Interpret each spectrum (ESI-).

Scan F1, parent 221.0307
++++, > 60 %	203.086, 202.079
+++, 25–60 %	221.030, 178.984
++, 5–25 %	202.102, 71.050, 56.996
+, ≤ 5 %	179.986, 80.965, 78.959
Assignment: Mass differences fit C3H6 to 178.984. No formula scored well. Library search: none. The spectrum may be mixed. It comes off at 23 s. Energy setting: 30.

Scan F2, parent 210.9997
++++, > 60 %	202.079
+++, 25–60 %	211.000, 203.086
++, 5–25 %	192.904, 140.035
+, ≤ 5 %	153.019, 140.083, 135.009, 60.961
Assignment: Ion C7H3N2O6-, likely [M-H]- of C7H4N2O6; structure open. Some main peaks are unassigned, so the spectrum may be mixed. The spectrum may be mixed. It comes off at 22 s. Energy setting: 30.

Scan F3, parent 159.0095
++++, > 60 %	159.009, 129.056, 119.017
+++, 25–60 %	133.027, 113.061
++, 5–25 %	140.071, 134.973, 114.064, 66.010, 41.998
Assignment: No formula scored well. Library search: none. The spectrum may be mixed. It comes off at 20 s. Energy setting: 30.

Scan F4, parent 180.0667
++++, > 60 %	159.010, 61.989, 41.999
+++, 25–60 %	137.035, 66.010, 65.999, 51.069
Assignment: Ion formula probably C9H10NO3-. The spectrum may be mixed. It comes off at 19 s. Energy setting: 30.

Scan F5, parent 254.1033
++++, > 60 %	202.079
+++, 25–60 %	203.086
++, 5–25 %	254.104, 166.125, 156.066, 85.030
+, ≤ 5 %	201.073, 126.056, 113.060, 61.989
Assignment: Small ions: 156.066 C7H10NO3-, 85.030 C4H5O2-. No formula scored well. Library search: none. It comes off at 22 s. Energy setting: 30.

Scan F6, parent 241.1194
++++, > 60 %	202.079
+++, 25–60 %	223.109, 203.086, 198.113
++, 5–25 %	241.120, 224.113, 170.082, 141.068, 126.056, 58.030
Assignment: Mass differences fit H2O to 223.109, HNCO to 198.113. Ion C11H17N2O4-, likely [M-H]- of C11H18N2O4; structure open. Some main peaks are unassigned, so the spectrum may be mixed. It comes off at 22 s. Energy setting: 30.

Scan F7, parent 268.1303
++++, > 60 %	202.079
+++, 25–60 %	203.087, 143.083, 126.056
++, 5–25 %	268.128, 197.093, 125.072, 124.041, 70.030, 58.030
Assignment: Small ions: 143.083 C6H11N2O2-, 126.056 C6H8NO2-, 70.030 C3H4NO-. No formula scored well. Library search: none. It comes off at 23 s. Energy setting: 30.

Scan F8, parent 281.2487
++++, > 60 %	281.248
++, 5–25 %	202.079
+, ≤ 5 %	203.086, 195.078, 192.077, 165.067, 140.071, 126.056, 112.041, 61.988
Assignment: Ion formula C18H33O2-; adduct and structure open. It comes off at 19 s. Energy setting: 30.

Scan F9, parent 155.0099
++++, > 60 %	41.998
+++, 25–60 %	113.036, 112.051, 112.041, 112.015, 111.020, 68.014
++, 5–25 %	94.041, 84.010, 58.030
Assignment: Mass differences fit CO2 to 111.020. Small ions: 111.020 C4H3N2O2-, 68.014 C3H2NO-. No formula scored well. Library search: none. The spectrum may be mixed. It comes off at 22 s. Energy setting: 30.

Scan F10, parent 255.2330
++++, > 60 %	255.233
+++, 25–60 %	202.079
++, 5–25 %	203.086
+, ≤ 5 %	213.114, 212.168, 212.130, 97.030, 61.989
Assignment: Ion C16H31O2-, likely [M-H]- of C16H32O2; structure open. It comes off at 21 s. Energy setting: 30.

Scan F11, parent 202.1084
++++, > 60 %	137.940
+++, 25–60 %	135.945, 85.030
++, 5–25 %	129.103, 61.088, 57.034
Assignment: Ion formula probably C9H16NO4-. The spectrum may be mixed. It comes off at 23 s. Energy setting: 30.

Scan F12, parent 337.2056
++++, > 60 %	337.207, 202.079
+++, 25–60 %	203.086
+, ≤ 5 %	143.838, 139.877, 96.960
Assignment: Likely calcium adduct ion: CaC18H33O3-. The spectrum may be mixed. It comes off at 20 s. Energy setting: 30.

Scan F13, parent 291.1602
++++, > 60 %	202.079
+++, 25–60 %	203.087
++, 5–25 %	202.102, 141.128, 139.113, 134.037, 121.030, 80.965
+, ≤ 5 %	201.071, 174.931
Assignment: Ion C17H23O4-, likely [M-H]- of C17H24O4; structure open. It comes off at 21 s. Energy setting: 30.

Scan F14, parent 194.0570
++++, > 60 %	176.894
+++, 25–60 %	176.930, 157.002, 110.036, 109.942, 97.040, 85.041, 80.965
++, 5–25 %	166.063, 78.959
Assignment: Small ions: 110.036 C4H4N3O-, 97.040 C4H5N2O-, 85.041 C3H5N2O-. No formula scored well. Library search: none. It comes off at 23 s. Energy setting: 30.

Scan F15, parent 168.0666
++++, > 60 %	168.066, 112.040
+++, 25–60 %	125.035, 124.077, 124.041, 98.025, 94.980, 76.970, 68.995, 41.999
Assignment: Mass differences fit CO2 to 124.077. Ion formula probably C8H10NO3-. It comes off at 19 s. Energy setting: 30.

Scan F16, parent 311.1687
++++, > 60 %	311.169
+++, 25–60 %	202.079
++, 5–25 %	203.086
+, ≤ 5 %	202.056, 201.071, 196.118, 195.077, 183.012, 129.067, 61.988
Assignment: Ion formula probably C17H27O3S-. It comes off at 20 s. Energy setting: 30.

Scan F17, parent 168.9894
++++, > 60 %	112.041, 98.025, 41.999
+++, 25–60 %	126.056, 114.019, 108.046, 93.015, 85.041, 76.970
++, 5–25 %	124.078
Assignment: No formula scored well. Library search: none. The spectrum may be mixed. It comes off at 19 s. Energy setting: 30.

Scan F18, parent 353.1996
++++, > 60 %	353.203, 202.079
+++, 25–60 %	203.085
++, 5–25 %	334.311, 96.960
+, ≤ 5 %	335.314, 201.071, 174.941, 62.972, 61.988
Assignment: Likely copper adduct ion: CuC16H36NO3-. It comes off at 21 s. Energy setting: 30.

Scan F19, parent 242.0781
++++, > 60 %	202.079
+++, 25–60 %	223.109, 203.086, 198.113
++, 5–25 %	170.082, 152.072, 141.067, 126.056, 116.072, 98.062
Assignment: Small ions: 170.082 C8H12NO3-, 141.067 C6H9N2O2-, 126.056 C6H8NO2-. No formula scored well. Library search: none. The spectrum may be mixed. It comes off at 19 s. Energy setting: 30.

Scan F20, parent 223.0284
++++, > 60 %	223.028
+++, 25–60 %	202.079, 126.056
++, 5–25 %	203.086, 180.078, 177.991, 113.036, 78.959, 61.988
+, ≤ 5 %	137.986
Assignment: No formula scored well. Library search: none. The spectrum may be mixed. It comes off at 21 s. Energy setting: 30.

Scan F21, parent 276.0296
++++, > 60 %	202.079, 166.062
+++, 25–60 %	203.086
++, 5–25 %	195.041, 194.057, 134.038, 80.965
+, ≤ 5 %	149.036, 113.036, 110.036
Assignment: Ion formula probably C8H10N3O6S-. Some main peaks are unassigned, so the spectrum may be mixed. It comes off at 20 s. Energy setting: 30.

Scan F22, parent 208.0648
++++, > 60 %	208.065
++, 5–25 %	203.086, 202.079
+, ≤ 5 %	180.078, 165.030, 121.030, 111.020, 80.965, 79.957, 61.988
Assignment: No formula scored well. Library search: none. It comes off at 21 s. Energy setting: 30.

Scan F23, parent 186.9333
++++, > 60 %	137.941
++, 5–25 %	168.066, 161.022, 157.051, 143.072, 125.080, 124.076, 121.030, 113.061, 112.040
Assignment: No formula scored well. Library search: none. The spectrum may be mixed. It comes off at 21 s. Energy setting: 30.

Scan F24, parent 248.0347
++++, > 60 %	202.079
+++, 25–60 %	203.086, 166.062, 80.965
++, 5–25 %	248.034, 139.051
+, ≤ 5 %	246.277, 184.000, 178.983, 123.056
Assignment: Ion formula probably C7H10N3O5S-. Some main peaks are unassigned, so the spectrum may be mixed. It comes off at 20 s. Energy setting: 30.

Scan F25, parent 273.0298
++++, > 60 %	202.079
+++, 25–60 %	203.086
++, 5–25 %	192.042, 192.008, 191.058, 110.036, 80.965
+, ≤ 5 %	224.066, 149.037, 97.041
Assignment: Ion formula probably C8H9N4O5S-. Some main peaks are unassigned, so the spectrum may be mixed. It comes off at 20 s. Energy setting: 30.

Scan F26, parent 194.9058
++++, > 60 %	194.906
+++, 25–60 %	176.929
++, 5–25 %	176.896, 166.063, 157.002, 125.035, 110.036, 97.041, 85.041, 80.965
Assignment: Reads as inorganic or metal-containing ion. The spectrum may be mixed. It comes off at 22 s. Energy setting: 30.

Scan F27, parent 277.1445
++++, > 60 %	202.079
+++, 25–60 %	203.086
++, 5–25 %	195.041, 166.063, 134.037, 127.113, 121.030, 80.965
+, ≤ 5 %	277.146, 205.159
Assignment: Ion formula C16H21O4-; adduct and structure open. The spectrum may be mixed. It comes off at 23 s. Energy setting: 30.

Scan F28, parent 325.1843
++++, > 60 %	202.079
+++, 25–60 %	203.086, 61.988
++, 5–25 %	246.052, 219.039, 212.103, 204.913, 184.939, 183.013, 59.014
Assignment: Ion formula probably C18H29O3S-. This spectrum alone may not be enough to confirm it. Some main peaks are unassigned, so the spectrum may be mixed. It comes off at 23 s. Energy setting: 30.

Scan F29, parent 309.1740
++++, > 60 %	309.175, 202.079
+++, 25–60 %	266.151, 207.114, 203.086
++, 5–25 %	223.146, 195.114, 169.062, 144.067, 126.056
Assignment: No formula scored well. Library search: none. It comes off at 20 s. Energy setting: 30.

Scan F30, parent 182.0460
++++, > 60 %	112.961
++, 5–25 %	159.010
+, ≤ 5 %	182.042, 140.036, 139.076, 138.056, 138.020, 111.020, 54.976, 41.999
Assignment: Ion formula probably C8H8NO4-. Another ion of the same compound would help confirm this. Some main peaks are unassigned, so the spectrum may be mixed. The spectrum may be mixed. It comes off at 23 s. Energy setting: 30.

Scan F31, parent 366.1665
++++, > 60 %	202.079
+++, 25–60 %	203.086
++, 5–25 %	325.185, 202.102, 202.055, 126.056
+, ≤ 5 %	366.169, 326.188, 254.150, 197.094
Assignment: Small ions: 126.056 C6H8NO2-. Tentative formulas, best first: C17H24N3O6- (score 0.19, explains 61%). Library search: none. It comes off at 23 s. Energy setting: 30.

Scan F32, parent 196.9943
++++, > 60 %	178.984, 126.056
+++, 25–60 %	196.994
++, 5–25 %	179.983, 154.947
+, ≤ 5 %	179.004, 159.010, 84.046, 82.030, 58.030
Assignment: Mass differences fit H2O to 178.984. No formula scored well. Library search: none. The spectrum may be mixed. It comes off at 19 s. Energy setting: 30.

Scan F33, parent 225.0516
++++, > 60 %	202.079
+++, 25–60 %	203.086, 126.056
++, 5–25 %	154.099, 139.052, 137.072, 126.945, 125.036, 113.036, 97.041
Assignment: Small ions: 126.056 C6H8NO2-, 125.036 C5H5N2O2-, 97.041 C4H5N2O-. No formula scored well. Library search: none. The spectrum may be mixed. It comes off at 20 s. Energy setting: 30.

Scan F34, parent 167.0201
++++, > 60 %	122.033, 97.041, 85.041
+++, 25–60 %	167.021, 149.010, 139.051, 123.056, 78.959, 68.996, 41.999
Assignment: Mass differences fit H2O to 149.010. No formula scored well. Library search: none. The spectrum may be mixed. It comes off at 22 s. Energy setting: 30.

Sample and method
MS platform: Thermo Orbitrap Exploris 120
Preparation in this study: Cells scraped in cold 80% methanol, sonicated, dried under nitrogen, reconstituted; HILIC (BEH Amide) negative-mode Orbitrap Exploris 120, m/z 70-1050, MS2 HCD; pooled QC injected every 10 runs.
This injection: run type: pooled QC; material: Tumor cells; chromatography: HILIC; ACQUITY UPLC BEH Amide (150 x 2.1 mm, 1.7 μm)
Data set: Comparative Untargeted Metabolomics of TIGAR-Knockout and Control HT29 CL.16E Cells
Accession: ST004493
